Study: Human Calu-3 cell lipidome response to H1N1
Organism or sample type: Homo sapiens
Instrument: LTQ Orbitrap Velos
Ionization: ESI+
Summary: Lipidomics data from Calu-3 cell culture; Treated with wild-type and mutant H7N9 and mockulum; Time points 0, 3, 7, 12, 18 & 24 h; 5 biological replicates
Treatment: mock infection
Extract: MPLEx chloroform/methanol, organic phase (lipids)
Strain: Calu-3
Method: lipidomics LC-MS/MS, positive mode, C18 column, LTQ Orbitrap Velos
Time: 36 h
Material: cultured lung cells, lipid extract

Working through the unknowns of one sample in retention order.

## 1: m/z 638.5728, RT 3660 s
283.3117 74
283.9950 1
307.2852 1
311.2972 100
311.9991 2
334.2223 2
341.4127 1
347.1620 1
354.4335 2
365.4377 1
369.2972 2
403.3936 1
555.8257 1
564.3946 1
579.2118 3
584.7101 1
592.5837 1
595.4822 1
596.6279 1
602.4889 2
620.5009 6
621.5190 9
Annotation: Best ion formula, uncertain: C39H76NO5+.

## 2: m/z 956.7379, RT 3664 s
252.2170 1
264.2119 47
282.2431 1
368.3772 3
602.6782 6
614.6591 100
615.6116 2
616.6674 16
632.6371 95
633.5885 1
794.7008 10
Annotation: A weak lead: Hex2Cer 42:1;O2, C54H103NO13, [M+H-H2O]+. A better scan would help confirm this.
Annotated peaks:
794.7008 = C52H92NO4+ (C2H10O8 lost)
632.6371 = C42H82NO2+
614.6591 = C43H84N+

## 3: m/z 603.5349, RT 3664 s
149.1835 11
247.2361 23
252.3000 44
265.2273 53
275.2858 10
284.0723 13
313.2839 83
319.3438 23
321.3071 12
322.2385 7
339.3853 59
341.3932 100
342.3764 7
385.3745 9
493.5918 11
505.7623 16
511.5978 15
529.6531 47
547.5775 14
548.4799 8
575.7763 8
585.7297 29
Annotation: Best ion formula, uncertain: C39H71O4+.

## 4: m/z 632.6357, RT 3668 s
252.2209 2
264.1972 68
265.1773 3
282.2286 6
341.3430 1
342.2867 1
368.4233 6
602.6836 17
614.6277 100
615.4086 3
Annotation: Ion formula C42H82NO2+; adduct and structure open. A better scan would help confirm this.

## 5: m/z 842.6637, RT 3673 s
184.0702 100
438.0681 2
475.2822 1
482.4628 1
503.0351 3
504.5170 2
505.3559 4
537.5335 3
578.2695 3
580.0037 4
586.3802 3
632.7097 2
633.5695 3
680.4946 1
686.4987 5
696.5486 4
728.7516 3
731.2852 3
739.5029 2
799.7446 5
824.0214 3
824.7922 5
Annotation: Ion formula C48H93NO8P+; adduct and structure open.

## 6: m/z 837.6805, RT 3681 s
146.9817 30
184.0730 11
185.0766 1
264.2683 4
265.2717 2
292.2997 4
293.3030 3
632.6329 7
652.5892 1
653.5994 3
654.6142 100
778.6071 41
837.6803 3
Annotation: Likely the lipid SM 42:1;O2 (C47H95N2O6P, [M+Na]+).
Annotated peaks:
837.6803 = C47H95N2NaO6P+ precursor
778.6071 = C44H86NNaO6P+ (C3H9N lost)
654.6142 = C42H81NNaO2+ (C5H14NO4P lost)
264.2683 = C18H34N+
146.9817 = C2H5NaO4P+

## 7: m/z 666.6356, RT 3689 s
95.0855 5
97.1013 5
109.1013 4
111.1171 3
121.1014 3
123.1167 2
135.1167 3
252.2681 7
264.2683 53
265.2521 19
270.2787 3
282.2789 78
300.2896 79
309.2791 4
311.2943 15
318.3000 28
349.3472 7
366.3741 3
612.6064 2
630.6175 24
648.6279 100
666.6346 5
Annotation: A weak lead: Cer 42:1;O3, C42H83NO4, [M+H]+.
Annotated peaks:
666.6346 = C42H84NO4+ precursor
648.6279 = C42H82NO3+ (H2O lost)
630.6175 = C42H80NO2+ (2 H2O lost)
349.3472 = C24H45O+
318.3000 = C18H40NO3+
311.2943 = C20H39O2+
300.2896 = C18H38NO2+
282.2789 = C18H36NO+
265.2521 = C18H33O+
264.2683 = C18H34N+
252.2681 = C17H34N+
109.1013 = C8H13+
97.1013 = C7H13+
95.0855 = C7H11+

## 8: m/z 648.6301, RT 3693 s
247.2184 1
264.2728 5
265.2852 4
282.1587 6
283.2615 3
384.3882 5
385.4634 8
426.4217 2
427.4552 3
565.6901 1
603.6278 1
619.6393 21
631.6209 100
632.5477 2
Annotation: Best ion formula, uncertain: C42H82NO3+.

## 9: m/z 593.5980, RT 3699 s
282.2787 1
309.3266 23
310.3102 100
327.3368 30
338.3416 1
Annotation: [M+H]+ of C38H76N2O2; a weak lead is CCCCCCCCCCCCCCCCCC(=O)NCCNC(=O)CCCCCCCCCCCCCCCCC or something close to it. Class: Fatty Acyls.
Structure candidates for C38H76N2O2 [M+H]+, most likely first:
CCCCCCCCCCCCCCCCCC(=O)NCCNC(=O)CCCCCCCCCCCCCCCCC, p=0.48
none of these, p=0.52
Annotated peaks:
327.3368 = C20H43N2O+
310.3102 = C20H40NO+
309.3266 = C20H41N2+

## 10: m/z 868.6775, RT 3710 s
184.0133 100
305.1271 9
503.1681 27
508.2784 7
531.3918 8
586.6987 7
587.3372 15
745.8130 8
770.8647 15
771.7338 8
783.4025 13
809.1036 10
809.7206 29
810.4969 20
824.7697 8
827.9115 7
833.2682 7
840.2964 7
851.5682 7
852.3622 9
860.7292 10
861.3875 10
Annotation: Best ion formula, uncertain: C50H95NO8P+. A better scan would help confirm this.

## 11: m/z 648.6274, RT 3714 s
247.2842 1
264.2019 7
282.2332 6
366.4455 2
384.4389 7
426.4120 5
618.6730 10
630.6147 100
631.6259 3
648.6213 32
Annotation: Best ion formula, uncertain: C42H82NO3+.

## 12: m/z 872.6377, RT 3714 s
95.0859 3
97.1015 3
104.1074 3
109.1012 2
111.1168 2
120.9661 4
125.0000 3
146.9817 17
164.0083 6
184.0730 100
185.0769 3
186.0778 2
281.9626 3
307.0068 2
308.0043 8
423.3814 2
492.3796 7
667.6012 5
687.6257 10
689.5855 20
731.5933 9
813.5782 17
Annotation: C48H91NO10P+; most likely C48H90NO10P as [M+H]+. No structure assigned.
Annotated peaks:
731.5933 = C42H84O7P+ (C6H7NO3 lost)
687.6257 = C45H83O4+ (C3H8NO6P lost)
667.6012 = C45H79O3+
492.3796 = C26H55NO5P+
184.0730 = C5H15NO4P+

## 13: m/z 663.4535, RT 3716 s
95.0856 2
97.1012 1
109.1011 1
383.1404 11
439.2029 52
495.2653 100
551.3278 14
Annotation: Likely Tris(2,4-di-tert-butylphenyl)phosphate, CC(C)(C)c1ccc(OP(=O)(Oc2ccc(C(C)(C)C)cc2C(C)(C)C)Oc2ccc(C(C)(C)C)cc2C(C)(C)C)c(C(C)(C)C)c1 or a close isomer (C42H63O4P, [M+H]+).
Structure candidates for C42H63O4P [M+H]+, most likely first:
Tris(2,4-di-tert-butylphenyl)phosphate, CC(C)(C)c1ccc(OP(=O)(Oc2ccc(C(C)(C)C)cc2C(C)(C)C)Oc2ccc(C(C)(C)C)cc2C(C)(C)C)c(C(C)(C)C)c1, p=0.43
tris(3,5-ditert-butylphenyl) phosphate, CC(C)(C)c1cc(OP(=O)(Oc2cc(C(C)(C)C)cc(C(C)(C)C)c2)Oc2cc(C(C)(C)C)cc(C(C)(C)C)c2)cc(C(C)(C)C)c1, p=0.03
none of these, p=0.54
Annotated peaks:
551.3278 = C34H48O4P+ (C8H16 lost)
495.2653 = C30H40O4P+ (C12H24 lost)
439.2029 = C26H32O4P+
383.1404 = C22H24O4P+

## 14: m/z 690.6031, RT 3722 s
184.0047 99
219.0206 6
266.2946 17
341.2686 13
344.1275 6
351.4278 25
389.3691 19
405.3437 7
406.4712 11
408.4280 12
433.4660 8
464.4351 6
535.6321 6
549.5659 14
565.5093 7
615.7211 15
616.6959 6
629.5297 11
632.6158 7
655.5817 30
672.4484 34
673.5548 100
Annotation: Best ion formula, uncertain: C43H80NO5+.

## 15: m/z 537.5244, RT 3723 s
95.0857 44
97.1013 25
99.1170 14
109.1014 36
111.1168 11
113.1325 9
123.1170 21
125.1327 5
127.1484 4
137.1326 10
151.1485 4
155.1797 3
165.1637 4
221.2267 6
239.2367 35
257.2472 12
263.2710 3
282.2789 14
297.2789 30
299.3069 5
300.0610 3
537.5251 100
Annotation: Ranked ion formulas (unconfirmed): C35H69O3+ (score 0.81, explains 87%). The first would be C35H68O3 as [M+H]+. Under C35H69O3+: main product ions: 297.2789 C19H37O2+, 257.2472 C16H33O2+, 239.2367 C16H31O+, 221.2267 C16H29+, 165.1637 C12H21+, 155.1797 C11H23+, 151.1485 C11H19+, 137.1326 C10H17+, 127.1484 C9H19+, 125.1327 C9H17+, 123.1170 C9H15+, 113.1325 C8H17+, 111.1168 C8H15+, 109.1014 C8H13+, 99.1170 C7H15+, 97.1013 C7H13+, 95.0857 C7H11+. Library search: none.

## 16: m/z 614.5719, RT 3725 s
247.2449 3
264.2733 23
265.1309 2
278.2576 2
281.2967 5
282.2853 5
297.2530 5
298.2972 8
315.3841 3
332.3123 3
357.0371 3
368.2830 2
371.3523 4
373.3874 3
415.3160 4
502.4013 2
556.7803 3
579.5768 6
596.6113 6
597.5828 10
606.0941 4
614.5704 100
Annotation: Best ion formula, uncertain: C37H76NO5+. A better scan would help confirm this.

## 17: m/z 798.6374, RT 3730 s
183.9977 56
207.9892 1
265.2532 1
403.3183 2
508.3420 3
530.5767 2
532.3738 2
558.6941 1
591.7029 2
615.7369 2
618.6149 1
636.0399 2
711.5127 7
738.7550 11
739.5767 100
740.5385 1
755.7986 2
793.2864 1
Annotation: Best ion formula, uncertain: C46H89NO7P+. This ion alone may not settle the call. Much of the strong signal is not assigned to this ion.

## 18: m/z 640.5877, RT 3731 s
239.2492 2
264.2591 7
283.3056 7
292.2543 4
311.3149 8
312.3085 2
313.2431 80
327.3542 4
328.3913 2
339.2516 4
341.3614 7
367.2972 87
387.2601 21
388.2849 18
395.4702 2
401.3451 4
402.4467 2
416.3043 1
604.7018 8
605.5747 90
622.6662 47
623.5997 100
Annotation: Best ion formula, uncertain: C39H78NO5+. Much of the strong signal is not assigned to this ion.

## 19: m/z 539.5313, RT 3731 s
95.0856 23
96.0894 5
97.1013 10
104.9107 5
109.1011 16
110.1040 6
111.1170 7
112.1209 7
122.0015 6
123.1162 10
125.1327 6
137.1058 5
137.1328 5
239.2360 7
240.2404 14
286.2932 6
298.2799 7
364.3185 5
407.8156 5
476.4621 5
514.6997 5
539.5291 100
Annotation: Small ions: 137.1328 C10H17+, 125.1327 C9H17+, 123.1162 C9H15+, 111.1170 C8H15+, 109.1011 C8H13+, 97.1013 C7H13+, 95.0856 C7H11+. No confident formula. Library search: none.

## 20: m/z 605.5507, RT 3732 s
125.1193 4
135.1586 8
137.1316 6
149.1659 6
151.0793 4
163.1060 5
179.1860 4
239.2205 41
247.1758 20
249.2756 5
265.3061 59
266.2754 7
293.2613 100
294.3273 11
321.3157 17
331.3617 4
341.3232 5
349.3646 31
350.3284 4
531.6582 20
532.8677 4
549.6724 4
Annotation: Ion formula C39H73O4+; adduct and structure open. A better scan would help confirm this.

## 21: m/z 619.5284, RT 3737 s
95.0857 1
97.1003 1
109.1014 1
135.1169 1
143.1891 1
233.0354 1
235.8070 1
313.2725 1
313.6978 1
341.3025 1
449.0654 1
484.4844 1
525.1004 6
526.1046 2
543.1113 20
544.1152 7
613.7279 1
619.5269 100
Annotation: Ion formula C37H72NaO5+; adduct and structure open.

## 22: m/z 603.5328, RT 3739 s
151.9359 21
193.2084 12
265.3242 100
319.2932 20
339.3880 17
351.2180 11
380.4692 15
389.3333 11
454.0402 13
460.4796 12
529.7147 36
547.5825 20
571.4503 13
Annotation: Best ion formula, uncertain: C37H72NaO4+. This ion alone may not settle the call.
